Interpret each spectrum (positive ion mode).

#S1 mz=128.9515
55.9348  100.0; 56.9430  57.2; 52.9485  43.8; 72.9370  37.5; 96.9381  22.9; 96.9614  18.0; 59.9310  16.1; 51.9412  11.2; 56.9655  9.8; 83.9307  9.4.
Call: Reads as inorganic or metal-containing ion. Estimated probability 0.80.

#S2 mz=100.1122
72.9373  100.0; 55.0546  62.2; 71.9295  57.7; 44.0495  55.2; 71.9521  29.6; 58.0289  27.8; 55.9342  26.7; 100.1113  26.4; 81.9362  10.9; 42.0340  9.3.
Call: C6H14N+; most likely C6H13N as [M+H]+. No structure assigned. Some main peaks are unassigned, so the spectrum may be mixed.

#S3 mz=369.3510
369.3508  100.0 [precursor]; 147.1151  69.9; 109.1005  44.7 [C8H13+]; 123.1156  42.7 [C9H15+]; 161.1322  34.7 [C12H17+]; 273.2570  27.8 [C20H33+ loss of C7H12]; 229.1938  23.5 [C17H25+]; 111.1174  23.1 [C8H15+]; 85.1011  18.1 [C6H13+]; 135.1152  15.7.
Call: The ion is C27H45+. Estimated probability 1.00.

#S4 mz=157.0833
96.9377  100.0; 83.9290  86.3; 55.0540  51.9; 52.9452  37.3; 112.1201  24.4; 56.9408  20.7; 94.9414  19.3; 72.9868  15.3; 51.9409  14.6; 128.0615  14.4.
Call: Reads as inorganic or metal-containing ion. Estimated probability 0.80.

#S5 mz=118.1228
59.0733  100.0; 58.0656  64.0 [C3H8N+ loss of C3H8O]; 44.0500  38.0 [C2H6N+ loss of C4H10O]; 72.0810  30.4 [C4H10N+ loss of C2H6O]; 100.1117  27.9 [C6H14N+ loss of H2O]; 45.0339  17.2 [C2H5O+ loss of C4H11N]; 118.1223  16.6 [precursor]; 71.9291  8.8; 72.9365  8.2; 74.0965  7.5 [C4H12N+ loss of C2H4O].
Call: Likely N,N-Diethylethanolamine, CCN(CC)CCO (C6H15NO, [M+H]+). Estimated probability 0.80.
Structure candidates for C6H15NO [M+H]+, most likely first: N,N-Diethylethanolamine, CCN(CC)CCO: 80% | none of these: 20%

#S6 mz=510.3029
510.3023  100.0 [precursor]; 251.1504  55.1 [C12H19N4O2+]; 110.0701  27.5 [C5H8N3+]; 421.2567  19.8 [C20H33N6O4+ loss of C3H7NO2]; 223.1543  17.5; 492.2930  14.0 [C23H38N7O5+ loss of H2O]; 308.1676  11.9 [C9H22N7O5+]; 290.1600  9.0; 171.1099  8.3; 292.1272  7.1.
Call: [M+H]+ of C23H39N7O6; a weak lead is CC(C)CC(NC(=O)CNC(=O)C(CC(C)C)NC(=O)C(N)Cc1cnc[nH]1)C(=O)NC(C)C(=O)O or something close to it. Class: Polypeptides. Estimated probability 0.52.
Structure candidates for C23H39N7O6 [M+H]+, most likely first: CC(C)CC(NC(=O)CNC(=O)C(CC(C)C)NC(=O)C(N)Cc1cnc[nH]1)C(=O)NC(C)C(=O)O: 32% | CCC(C)C(NC(=O)C(N)Cc1cnc[nH]1)C(=O)NCC(=O)NC(CC(C)C)C(=O)NC(C)C(=O)O (in silico): 3% | none of these: 65%

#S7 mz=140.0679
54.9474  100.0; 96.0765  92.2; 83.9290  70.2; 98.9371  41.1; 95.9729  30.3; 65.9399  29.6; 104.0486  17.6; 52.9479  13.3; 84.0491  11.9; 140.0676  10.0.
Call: Formula: undetermined. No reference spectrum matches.

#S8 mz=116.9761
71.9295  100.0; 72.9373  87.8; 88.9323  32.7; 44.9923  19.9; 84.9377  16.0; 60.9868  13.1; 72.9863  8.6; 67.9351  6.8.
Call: Reads as inorganic or metal-containing ion. Estimated probability 0.80.

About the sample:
Species: Homo sapiens
Instrument: 6545 Q-TOF LC/MS
Project: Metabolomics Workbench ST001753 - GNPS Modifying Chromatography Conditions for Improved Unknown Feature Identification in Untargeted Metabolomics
